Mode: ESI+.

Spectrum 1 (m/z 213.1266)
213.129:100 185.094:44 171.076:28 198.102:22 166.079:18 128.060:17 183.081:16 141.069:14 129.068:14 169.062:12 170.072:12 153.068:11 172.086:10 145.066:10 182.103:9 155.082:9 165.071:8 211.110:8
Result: Neutral losses: C2H4 to 185.094. By mass alone: 141.069 C11H9+. Formula: undetermined. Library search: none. Elutes at 6.0 min.

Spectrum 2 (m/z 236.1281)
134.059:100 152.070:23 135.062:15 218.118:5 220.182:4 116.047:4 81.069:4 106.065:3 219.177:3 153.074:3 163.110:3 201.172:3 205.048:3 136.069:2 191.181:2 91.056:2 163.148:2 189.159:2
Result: Likely formula C13H17NO3 ([M+H]+, ion C13H18NO3+). This scan alone may not settle the call. Confidence 0.72. Elutes at 5.1 min.
Fragment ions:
  134.059: C8H8NO+
  152.070: C8H10NO2+ loss of C5H8O

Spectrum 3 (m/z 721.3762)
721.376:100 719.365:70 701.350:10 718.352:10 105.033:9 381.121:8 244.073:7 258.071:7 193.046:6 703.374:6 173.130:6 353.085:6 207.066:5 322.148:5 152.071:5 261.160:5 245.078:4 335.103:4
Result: Formula: undetermined. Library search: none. Elutes at 3.6 min.

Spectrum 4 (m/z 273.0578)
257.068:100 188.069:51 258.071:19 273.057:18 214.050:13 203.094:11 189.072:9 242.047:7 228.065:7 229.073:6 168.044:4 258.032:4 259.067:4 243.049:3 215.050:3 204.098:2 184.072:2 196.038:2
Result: Reads as metal adduct ion. Confidence 0.57. Elutes at 4.3 min.

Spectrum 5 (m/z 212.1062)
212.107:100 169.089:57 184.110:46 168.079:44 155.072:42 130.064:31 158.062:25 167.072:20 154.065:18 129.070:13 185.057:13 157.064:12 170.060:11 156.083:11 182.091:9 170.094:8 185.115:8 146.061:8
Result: The ion is C14H14NO+. Confidence 0.92. Elutes at 5.5 min.
Fragment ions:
  129.070: C10H9+ loss of C4H5NO
  130.064: C9H8N+ loss of C5H6O
  154.065: C11H8N+ loss of C3H6O
  155.072: C11H9N+•
  157.064: C11H9O+ loss of C3H5N
  167.072: C12H9N+•
  168.079: C12H10N+ loss of C2H4O
  170.060: C11H8NO+ loss of C3H6
  184.110: C13H14N+ loss of CO
  212.107: C14H14NO+ (precursor)

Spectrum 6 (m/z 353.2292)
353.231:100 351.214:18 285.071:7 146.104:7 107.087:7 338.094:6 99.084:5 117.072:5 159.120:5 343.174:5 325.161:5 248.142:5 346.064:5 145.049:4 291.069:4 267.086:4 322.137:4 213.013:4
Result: Ion formula probably C20H33O5+. This spectrum alone may not be enough to confirm it. Elutes at 4.9 min.

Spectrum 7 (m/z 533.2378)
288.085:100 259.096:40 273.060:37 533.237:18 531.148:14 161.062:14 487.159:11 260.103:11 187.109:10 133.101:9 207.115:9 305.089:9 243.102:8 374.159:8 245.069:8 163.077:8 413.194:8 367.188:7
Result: Ion formula probably C29H33N4O6+. Likely class: Azoles. Confidence 0.58. Elutes at 3.5 min.
Fragment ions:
  133.101: C10H13+
  207.115: C16H15+
  245.069: C16H9N2O+
  273.060: C12H9N4O4+
  288.085: C15H14NO5+
  367.188: C23H27O4+
  374.159: C20H24NO6+
  533.237: C29H33N4O6+ (precursor)
Possible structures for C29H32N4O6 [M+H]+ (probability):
  COc1ccc(C2C(=C(O)c3cnn(-c4ccccc4)c3C)C(=O)C(=O)N2CCN2CCOCC2)cc1OC 14%
  COc1cccc(C2C(=C(O)c3cnn(-c4ccccc4)c3C)C(=O)C(=O)N2CCN2CCOCC2)c1OC 3%
  other 83%

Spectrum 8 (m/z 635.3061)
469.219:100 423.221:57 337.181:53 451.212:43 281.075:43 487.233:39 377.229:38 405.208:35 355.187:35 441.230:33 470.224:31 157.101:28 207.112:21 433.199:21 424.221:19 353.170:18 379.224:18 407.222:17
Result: By mass alone: 157.101 C12H13+. Formula: undetermined. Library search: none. Elutes at 4.8 min.

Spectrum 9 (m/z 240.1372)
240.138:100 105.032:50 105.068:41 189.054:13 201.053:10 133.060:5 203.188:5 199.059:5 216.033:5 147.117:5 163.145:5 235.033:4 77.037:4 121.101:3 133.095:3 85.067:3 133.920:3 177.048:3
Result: By mass alone: 147.117 C11H15+, 121.101 C9H13+. Formula: undetermined. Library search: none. Elutes at 5.1 min.

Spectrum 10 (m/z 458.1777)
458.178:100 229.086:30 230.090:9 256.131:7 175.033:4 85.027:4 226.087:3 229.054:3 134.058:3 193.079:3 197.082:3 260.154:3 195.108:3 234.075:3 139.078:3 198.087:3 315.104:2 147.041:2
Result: The ion is C22H29NNaO8+. This ion alone may not settle the call. Elutes at 3.4 min.

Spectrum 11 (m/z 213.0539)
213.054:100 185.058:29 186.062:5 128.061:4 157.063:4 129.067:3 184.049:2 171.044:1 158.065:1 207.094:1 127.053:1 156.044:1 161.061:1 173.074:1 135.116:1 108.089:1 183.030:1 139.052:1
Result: Likely formula C13H8O3 ([M+H]+, ion C13H9O3+). This scan alone may not settle the call. Confidence 0.73. Elutes at 3.2 min.
Fragment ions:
  128.061: C10H8+•
  157.063: C11H9O+ loss of C2O2
  185.058: C12H9O2+ loss of CO
  213.054: C13H9O3+ (precursor)

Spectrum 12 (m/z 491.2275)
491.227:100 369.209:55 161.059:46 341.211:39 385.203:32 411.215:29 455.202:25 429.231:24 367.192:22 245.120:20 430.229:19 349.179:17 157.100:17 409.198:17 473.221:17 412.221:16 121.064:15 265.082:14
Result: Ion formula probably C26H35O9+. Elutes at 4.3 min.

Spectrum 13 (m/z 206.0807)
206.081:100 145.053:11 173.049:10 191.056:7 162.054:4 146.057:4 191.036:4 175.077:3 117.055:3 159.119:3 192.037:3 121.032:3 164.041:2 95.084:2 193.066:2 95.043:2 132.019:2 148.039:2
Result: The ion is C11H12NO3+. Elutes at 3.2 min.

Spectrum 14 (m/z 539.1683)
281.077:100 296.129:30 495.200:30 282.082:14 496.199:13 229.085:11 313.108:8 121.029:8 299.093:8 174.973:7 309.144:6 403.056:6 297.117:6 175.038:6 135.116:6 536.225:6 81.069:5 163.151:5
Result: The ion is C30H28NaO8+. This scan alone may not settle the call. Confidence 0.91. Elutes at 4.7 min.
Fragment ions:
  81.069: C6H9+
  121.029: C7H5O2+
  135.116: C10H15+
  175.038: C10H7O3+
  229.085: C14H13O3+
  281.077: C15H14NaO4+
  309.144: C18H22NaO3+

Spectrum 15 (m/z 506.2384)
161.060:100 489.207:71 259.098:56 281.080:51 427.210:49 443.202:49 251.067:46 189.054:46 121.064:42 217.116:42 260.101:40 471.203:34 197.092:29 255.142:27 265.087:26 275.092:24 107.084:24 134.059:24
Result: Ion formula probably C26H36NO9+. This ion alone may not settle the call. Confidence 0.65. Elutes at 4.3 min.
Fragment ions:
  121.064: C8H9O+
  161.060: C10H9O2+
  189.054: C11H9O3+
  255.142: C10H23O7+
  259.098: C18H13NO+•
  265.087: C20H11N+•
  275.092: C18H13NO2+•
  427.210: C25H31O6+ loss of CH5NO3
  443.202: C25H31O7+ loss of CH5NO2

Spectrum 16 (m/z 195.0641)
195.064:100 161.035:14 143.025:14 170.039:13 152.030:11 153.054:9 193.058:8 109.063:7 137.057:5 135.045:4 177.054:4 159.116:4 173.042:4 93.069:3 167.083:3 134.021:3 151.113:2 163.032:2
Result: The ion is C10H11O4+. This scan alone may not settle the call. Elutes at 6.0 min.

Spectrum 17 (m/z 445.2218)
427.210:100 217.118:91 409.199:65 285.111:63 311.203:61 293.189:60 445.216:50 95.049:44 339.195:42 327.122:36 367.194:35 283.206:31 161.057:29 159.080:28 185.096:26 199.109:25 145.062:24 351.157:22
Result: Neutral losses: H2O to 427.210, 2 H2O to 409.199. Ranked ion formulas (unconfirmed): C20H38NaO7S+ (96% of fragment height). The first would be C20H38O7S as [M+Na]+. Under C20H38NaO7S+: fragments: 427.210 C20H36NaO6S+, 367.194 C20H31O4S+, 339.195 C17H32NaO3S+, 327.122 C14H24NaO5S+, 311.203 C18H31O2S+, 293.189 C16H30NaOS+, 285.111 C12H22NaO4S+, 283.206 C15H32NaOS+, 185.096 C8H18NaOS+, 159.080 C11H11O+, 95.049 C6H7O+. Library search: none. Elutes at 4.3 min.

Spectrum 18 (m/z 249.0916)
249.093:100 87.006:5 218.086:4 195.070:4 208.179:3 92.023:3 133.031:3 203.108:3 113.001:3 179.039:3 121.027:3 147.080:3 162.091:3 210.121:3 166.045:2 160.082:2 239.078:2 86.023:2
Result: By mass alone: 92.023 C4H2N3+. Formula: undetermined. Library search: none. Elutes at 4.2 min.

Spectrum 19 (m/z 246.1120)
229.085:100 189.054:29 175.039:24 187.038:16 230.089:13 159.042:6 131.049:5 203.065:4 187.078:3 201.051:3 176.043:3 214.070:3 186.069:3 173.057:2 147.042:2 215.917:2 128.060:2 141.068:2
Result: Ion formula probably C14H16NO3+. This ion alone may not settle the call. Confidence 0.76. Elutes at 5.4 min.
Fragment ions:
  131.049: C9H7O+
  159.042: C10H7O2+ loss of C4H9NO
  187.038: C11H7O3+ loss of C3H9N
  189.054: C11H9O3+ loss of C3H7N
  229.085: C14H13O3+ loss of NH3

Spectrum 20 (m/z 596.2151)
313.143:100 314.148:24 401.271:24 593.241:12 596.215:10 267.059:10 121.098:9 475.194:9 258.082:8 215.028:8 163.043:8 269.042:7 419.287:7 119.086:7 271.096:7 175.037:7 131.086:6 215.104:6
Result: By mass alone: 131.086 C10H11+, 119.086 C9H11+. Formula: undetermined. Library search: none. Elutes at 3.3 min.

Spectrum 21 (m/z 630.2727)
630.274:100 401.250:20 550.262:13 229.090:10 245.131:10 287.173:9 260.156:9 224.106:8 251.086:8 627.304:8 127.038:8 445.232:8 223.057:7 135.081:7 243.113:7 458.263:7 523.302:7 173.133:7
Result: By mass alone: 135.081 C9H11O+, 127.038 C6H7O3+. Formula: undetermined. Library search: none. Elutes at 3.2 min.

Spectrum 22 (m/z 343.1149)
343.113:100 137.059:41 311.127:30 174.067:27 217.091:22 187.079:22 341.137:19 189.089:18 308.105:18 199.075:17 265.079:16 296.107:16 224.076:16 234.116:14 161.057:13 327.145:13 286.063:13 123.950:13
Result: Ion formula probably C17H20NaO6+. Elutes at 4.6 min.

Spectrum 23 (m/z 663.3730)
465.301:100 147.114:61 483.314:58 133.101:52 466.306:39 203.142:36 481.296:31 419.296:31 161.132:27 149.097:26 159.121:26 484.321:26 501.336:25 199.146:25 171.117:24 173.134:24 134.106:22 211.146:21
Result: Ion formula probably C36H55O11+. Elutes at 3.6 min.

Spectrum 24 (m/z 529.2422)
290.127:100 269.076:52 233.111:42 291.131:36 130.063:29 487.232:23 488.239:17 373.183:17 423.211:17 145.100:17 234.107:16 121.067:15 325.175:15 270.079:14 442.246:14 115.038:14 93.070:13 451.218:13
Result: Neutral losses: C2H2O to 487.232. By mass alone: 145.100 C11H13+, 93.070 C7H9+. Formula: undetermined. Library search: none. Elutes at 3.7 min.

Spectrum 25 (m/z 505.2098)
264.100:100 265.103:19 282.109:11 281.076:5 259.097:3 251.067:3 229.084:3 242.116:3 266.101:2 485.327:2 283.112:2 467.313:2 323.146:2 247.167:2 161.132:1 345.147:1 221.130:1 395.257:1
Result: Ranked ion formulas (unconfirmed): C24H33N4O6S+ (85% of fragment height). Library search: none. Elutes at 5.6 min.

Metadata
Species: Citrus sinensis
MS platform: maXis 4G
Study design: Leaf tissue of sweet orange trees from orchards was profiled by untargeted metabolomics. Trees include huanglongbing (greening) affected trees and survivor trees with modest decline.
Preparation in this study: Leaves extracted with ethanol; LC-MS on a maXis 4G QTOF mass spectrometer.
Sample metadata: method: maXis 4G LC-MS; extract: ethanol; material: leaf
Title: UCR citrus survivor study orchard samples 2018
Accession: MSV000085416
